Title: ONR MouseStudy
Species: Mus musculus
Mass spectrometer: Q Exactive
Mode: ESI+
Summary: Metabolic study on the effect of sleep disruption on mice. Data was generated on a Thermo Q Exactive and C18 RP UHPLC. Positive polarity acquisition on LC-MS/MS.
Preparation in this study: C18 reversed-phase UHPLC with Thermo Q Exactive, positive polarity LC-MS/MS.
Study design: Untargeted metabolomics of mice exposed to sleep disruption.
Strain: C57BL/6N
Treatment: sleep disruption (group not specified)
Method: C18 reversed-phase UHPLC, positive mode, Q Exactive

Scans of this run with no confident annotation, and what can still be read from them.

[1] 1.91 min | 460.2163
{"x": [460.2173, 260.1123, 202.1077, 123.1168, 116.0705, 86.0966, 84.0810, 84.0445, 72.0811, 70.0654], "int": [541, 680, 912, 501, 729, 812, 826, 278, 470, 999], "label": ["precursor", "C11H18NO6+", "C9H16NO4+", "C9H15+", "C5H10NO2+", "C5H12N+", "C5H10N+", "C4H6NO+", "C4H10N+", "C4H8N+"]}
ID: Best ion formula, uncertain: C21H34NO10+.

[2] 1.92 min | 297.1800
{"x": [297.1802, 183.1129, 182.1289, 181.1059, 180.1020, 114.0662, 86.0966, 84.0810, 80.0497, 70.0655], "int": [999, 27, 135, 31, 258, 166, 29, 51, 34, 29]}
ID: By mass alone: 86.0966 C5H12N+, 84.0810 C5H10N+, 80.0497 C5H6N+, 70.0655 C4H8N+. Commonly read as 84.0810 (lysine or pipecolate immonium), though other structures fit. No formula scored well. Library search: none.

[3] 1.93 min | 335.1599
{"x": [335.1593, 298.1161, 235.1078, 124.0474, 123.0440, 116.0707, 86.0965, 84.0810, 72.0812, 70.0655], "int": [999, 49, 251, 57, 93, 42, 74, 73, 46, 60], "label": ["precursor", "", "C12H15N2O3+", "", "C7H7O2+", "C5H10NO2+", "C5H12N+", "C5H10N+", "C4H10N+", "C4H8N+"]}
ID: Likely formula C17H22N2O5 ([M+H]+, ion C17H23N2O5+).

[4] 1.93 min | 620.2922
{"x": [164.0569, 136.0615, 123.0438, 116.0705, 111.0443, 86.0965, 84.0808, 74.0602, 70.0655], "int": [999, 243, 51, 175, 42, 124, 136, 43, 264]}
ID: By mass alone: 116.0705 C5H10NO2+, 86.0965 C5H12N+, 84.0808 C5H10N+, 70.0655 C4H8N+. Commonly read as 70.0655 (proline immonium), though other structures fit. No formula scored well. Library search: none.

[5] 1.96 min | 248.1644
{"x": [248.1652, 225.0913, 155.1180, 148.1121, 147.0916, 135.1170, 124.0871, 101.0598, 84.0810, 55.0548], "int": [999, 124, 60, 339, 39, 43, 65, 104, 59, 54], "label": ["precursor", "", "", "C10H14N+", "", "C10H15+", "", "C5H9O2+", "C5H10N+", "C4H7+"]}
ID: Likely formula C15H21NO2 ([M+H]+, ion C15H22NO2+).

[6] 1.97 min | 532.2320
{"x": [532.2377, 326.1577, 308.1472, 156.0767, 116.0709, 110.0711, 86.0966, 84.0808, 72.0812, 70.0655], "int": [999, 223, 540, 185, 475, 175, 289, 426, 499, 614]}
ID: By mass alone: 116.0709 C5H10NO2+, 86.0966 C5H12N+, 84.0808 C5H10N+, 72.0812 C4H10N+, 70.0655 C4H8N+. Commonly read as 86.0966 (leucine or isoleucine immonium), 84.0808 (lysine or pipecolate immonium), 70.0655 (proline immonium), though other structures fit. No formula scored well. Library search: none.

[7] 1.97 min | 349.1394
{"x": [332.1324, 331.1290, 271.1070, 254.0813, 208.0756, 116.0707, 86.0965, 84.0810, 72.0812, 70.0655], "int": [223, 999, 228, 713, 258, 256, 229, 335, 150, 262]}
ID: Losses from the precursor: H2O to 331.1290. Formula candidates: C17H21N2O6+ 0.87. Top candidate: [M+H]+ of C17H20N2O6. Under C17H21N2O6+: main product ions: 331.1290 C17H19N2O5+, 271.1070 C15H15N2O3+, 254.0813 C15H12NO3+, 208.0756 C14H10NO+, 116.0707 C5H10NO2+, 86.0965 C5H12N+, 84.0810 C5H10N+, 72.0812 C4H10N+, 70.0655 C4H8N+. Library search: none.

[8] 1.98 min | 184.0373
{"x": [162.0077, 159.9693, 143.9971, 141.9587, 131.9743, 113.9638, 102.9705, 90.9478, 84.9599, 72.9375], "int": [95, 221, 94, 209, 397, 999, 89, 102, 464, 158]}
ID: Likely inorganic or metal-containing ion. This scan alone may not settle the call.

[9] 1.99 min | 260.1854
{"x": [260.1854, 243.1234, 223.1331, 205.1219, 177.1275, 161.0960, 84.0810, 74.0603, 72.0810, 56.0500], "int": [138, 88, 114, 51, 50, 54, 77, 999, 63, 65], "label": ["precursor", "", "", "", "C12H17O+ (CH9NO3 lost)", "C11H13O+ (C2H13NO3 lost)", "C5H10N+", "C3H8NO+", "C4H10N+", "C3H6N+"]}
ID: Best ion formula, uncertain: C13H26NO4+.

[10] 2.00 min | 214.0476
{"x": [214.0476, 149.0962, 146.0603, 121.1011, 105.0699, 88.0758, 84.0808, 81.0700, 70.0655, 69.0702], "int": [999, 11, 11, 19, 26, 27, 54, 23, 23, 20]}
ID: Likely formula C10H9NO3 ([M+Na]+, ion C10H9NNaO3+).

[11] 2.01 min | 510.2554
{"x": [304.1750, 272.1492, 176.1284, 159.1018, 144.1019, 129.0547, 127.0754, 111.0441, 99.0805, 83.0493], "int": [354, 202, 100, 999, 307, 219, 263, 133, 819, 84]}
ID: Formula candidates: C22H40NO12+ 0.50. Under C22H40NO12+: fragment formulas: 304.1750 C14H26NO6+, 272.1492 C13H22NO5+, 176.1284 C8H18NO3+, 159.1018 C8H15O3+, 129.0547 C6H9O3+, 127.0754 C7H11O2+, 111.0441 C6H7O2+, 99.0805 C6H11O+, 83.0493 C5H7O+. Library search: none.

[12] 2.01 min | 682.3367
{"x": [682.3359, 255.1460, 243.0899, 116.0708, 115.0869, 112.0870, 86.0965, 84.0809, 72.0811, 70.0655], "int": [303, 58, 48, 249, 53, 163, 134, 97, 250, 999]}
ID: By mass alone: 116.0708 C5H10NO2+, 115.0869 C5H11N2O+, 86.0965 C5H12N+, 84.0809 C5H10N+, 72.0811 C4H10N+, 70.0655 C4H8N+. Commonly read as 70.0655 (proline immonium), though other structures fit. No formula scored well. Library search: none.

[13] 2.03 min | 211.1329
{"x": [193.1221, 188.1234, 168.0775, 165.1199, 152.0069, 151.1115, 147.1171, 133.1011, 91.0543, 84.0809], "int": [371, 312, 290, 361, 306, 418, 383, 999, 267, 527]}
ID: Losses from the precursor: H2O to 193.1221, C2H4O2 to 151.1115, CH2O2 + H2O to 147.1171. By mass alone: 147.1171 C11H15+, 133.1011 C10H13+, 91.0543 C7H7+. Commonly read as 91.0543 (benzyl or tropylium), though other structures fit. No formula scored well. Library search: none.

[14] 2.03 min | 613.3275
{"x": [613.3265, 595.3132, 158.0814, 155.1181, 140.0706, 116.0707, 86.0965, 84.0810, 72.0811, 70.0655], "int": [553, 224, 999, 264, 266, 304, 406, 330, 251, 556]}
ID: By mass alone: 116.0707 C5H10NO2+, 86.0965 C5H12N+, 84.0810 C5H10N+, 72.0811 C4H10N+, 70.0655 C4H8N+. Commonly read as 86.0965 (leucine or isoleucine immonium), 84.0810 (lysine or pipecolate immonium), 70.0655 (proline immonium), though other structures fit. No formula scored well. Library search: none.

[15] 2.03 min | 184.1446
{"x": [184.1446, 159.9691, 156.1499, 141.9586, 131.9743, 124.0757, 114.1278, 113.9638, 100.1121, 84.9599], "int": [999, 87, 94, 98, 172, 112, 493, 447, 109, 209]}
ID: Best ion formula, uncertain: C9H18N3O+.
